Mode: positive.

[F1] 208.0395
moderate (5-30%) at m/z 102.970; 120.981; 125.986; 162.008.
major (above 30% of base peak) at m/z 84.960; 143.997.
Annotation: Likely calcium adduct ion: CaC7H10N3O2+. Confidence 0.80. RT 2.3 min.

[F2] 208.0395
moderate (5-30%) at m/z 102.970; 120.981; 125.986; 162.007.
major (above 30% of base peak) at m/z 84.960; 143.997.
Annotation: Likely calcium adduct ion: CaC7H10N3O2+. Confidence 0.80. RT 3.2 min.

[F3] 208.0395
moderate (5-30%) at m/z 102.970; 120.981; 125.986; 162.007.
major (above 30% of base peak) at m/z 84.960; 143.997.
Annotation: Likely calcium adduct ion: CaC7H10N3O2+. Confidence 0.80. RT 2.8 min.

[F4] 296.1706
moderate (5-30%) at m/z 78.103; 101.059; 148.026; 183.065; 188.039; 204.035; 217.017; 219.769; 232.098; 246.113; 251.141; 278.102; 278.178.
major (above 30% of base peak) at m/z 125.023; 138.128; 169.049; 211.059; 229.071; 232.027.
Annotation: Best ion formula, uncertain: C12H26NO7+. This ion alone may not settle the call. RT 2.7 min.

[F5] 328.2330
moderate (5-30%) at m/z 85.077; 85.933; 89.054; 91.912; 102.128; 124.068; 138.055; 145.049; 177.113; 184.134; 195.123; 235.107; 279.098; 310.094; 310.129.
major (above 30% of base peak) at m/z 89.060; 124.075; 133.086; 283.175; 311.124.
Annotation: Best ion formula, uncertain: C14H34NO7+. Likely class: Organooxygen compounds. A better scan would help confirm this. Confidence 0.87. RT 2.9 min.
Peaks: 283.175 = C12H27O7+ (C2H7N lost) | 195.123 = C8H19O5+ | 177.113 = C8H17O4+ | 145.049 = C6H9O4+ | 133.086 = C6H13O3+ | 89.060 = C4H9O2+

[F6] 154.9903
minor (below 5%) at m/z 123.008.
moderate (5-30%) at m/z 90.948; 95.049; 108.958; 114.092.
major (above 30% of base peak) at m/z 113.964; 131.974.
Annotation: Likely iron adduct ion: FeC4H7N2O+. Confidence 0.92. RT 2.4 min.

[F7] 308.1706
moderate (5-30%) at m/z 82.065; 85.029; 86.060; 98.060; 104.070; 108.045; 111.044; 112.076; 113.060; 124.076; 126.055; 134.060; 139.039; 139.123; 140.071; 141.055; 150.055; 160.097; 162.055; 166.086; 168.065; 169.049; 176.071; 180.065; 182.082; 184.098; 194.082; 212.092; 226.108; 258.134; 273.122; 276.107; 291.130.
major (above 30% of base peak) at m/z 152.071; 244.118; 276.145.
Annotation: Formula candidates: C13H26NO7+, score 0.63. If C13H26NO7+: fragments: 276.145 C12H22NO6+, 258.134 C12H20NO5+, 244.118 C11H18NO5+, 226.108 C11H16NO4+, 212.092 C10H14NO4+, 176.071 C10H10NO2+, 169.049 C8H9O4+, 168.065 C8H10NO3+, 166.086 C9H12NO2+, 162.055 C9H8NO2+, 160.097 C7H14NO3+, 152.071 C8H10NO2+, 150.055 C8H8NO2+, 141.055 C7H9O3+, 139.039 C7H7O3+, 113.060 C6H9O2+, 111.044 C6H7O2+, 85.029 C4H5O2+. Precursor loses CH4O to 276.145. RT 3.1 min.

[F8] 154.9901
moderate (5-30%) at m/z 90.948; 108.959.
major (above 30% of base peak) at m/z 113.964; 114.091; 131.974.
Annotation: Likely iron adduct ion: FeC4H7N2O+. Confidence 0.96. RT 3.0 min.

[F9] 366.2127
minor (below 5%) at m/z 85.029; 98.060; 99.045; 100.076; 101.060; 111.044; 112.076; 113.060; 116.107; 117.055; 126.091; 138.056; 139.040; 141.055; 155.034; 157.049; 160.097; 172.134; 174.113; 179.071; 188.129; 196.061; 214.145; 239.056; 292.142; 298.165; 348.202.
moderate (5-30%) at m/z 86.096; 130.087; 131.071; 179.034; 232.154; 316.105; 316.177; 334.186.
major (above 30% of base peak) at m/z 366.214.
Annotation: Likely formula C16H31NO8 ([M+H]+, ion C16H32NO8+). A better scan would help confirm this. Confidence 0.76. RT 2.2 min.
Peaks: 366.214 = C16H32NO8+ precursor | 348.202 = C16H30NO7+ (H2O lost) | 334.186 = C15H28NO7+ (CH4O lost) | 316.177 = C15H26NO6+ (CH6O2 lost) | 298.165 = C15H24NO5+ (CH8O3 lost) | 232.154 = C11H22NO4+ | 214.145 = C11H20NO3+ | 196.061 = C9H10NO4+ | 179.071 = C10H11O3+ | 179.034 = C9H7O4+ | 174.113 = C8H16NO3+ | 172.134 = C9H18NO2+ | 160.097 = C7H14NO3+ | 157.049 = C7H9O4+ | 155.034 = C7H7O4+ | 141.055 = C7H9O3+ | 139.040 = C7H7O3+ | 138.056 = C7H8NO2+ | 131.071 = C6H11O3+ | 130.087 = C6H12NO2+ | 126.091 = C7H12NO+ | 117.055 = C5H9O3+ | 116.107 = C6H14NO+ | 113.060 = C6H9O2+ | 112.076 = C6H10NO+ | 111.044 = C6H7O2+ | 101.060 = C5H9O2+ | 100.076 = C5H10NO+ | 99.045 = C5H7O2+ | 98.060 = C5H8NO+ | 86.096 = C5H12N+ | 85.029 = C4H5O2+

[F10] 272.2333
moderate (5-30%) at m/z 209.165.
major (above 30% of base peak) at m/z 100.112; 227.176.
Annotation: Formula candidates: C14H30N3O2+, score 0.81. Top candidate: [M+H]+ of C14H29N3O2. If C14H30N3O2+: peaks explained: 227.176 C12H23N2O2+, 209.165 C12H21N2O+, 100.112 C6H14N+. Precursor loses C2H7N to 227.176. RT 2.9 min.

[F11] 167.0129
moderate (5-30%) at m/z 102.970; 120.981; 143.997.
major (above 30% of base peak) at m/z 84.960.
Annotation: Reads as inorganic or metal-containing ion. Confidence 0.80. RT 2.6 min.

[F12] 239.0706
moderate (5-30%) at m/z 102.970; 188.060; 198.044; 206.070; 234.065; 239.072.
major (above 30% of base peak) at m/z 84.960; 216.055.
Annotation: Likely calcium adduct ion: CaC9H15N2O3+. Confidence 0.63. RT 2.6 min.

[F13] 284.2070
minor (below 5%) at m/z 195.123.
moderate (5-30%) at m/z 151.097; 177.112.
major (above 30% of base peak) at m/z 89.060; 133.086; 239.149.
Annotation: [M+NH4]+ of C12H26O6; best candidate, uncertain: 3,6,9,12,15-Pentaoxaheptadecan-1-ol, CCOCCOCCOCCOCCOCCO. Likely class: Organooxygen compounds. Confidence 0.55. RT 2.4 min.
Candidates for C12H26O6 [M+NH4]+, with the chance of each: 0.55 3,6,9,12,15-Pentaoxaheptadecan-1-ol, CCOCCOCCOCCOCCOCCO | 0.45 other
Peaks: 239.149 = C10H23O6+ (C2H7N lost) | 195.123 = C8H19O5+ (C4H11NO lost) | 151.097 = C6H15O4+ | 133.086 = C6H13O3+ | 89.060 = C4H9O2+

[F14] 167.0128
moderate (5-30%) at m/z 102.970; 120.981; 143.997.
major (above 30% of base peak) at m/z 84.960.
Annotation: Reads as inorganic or metal-containing ion. Confidence 0.80. RT 2.9 min.

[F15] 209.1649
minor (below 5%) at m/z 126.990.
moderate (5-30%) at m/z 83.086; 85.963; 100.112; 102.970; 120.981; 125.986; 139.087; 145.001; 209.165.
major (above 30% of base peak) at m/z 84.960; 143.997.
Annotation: Best ion formula, uncertain: C12H21N2O+. A better scan would help confirm this. Some main peaks are unassigned, so the spectrum may be mixed. RT 3.0 min.

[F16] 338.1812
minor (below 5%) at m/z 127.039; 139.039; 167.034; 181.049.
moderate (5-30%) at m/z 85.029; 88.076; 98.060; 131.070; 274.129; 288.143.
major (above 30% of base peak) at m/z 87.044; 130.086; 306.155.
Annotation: Formula candidates: C14H28NO8+, score 0.87. If C14H28NO8+: assigned ions: 306.155 C13H24NO7+, 274.129 C12H20NO6+, 181.049 C9H9O4+, 167.034 C8H7O4+, 139.039 C7H7O3+, 131.070 C6H11O3+, 127.039 C6H7O3+, 87.044 C4H7O2+, 85.029 C4H5O2+. Precursor loses CH4O to 306.155. RT 2.7 min.

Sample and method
Source given for the study: environmental samples
MS platform: Q Exactive
Study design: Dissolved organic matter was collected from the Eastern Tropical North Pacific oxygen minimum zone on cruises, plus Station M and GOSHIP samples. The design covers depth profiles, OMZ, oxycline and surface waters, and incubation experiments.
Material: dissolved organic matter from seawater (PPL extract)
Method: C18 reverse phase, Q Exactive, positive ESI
Extract: solid phase extraction (PPL), methanol
Data set: Lab ETNP 2017 and 2018
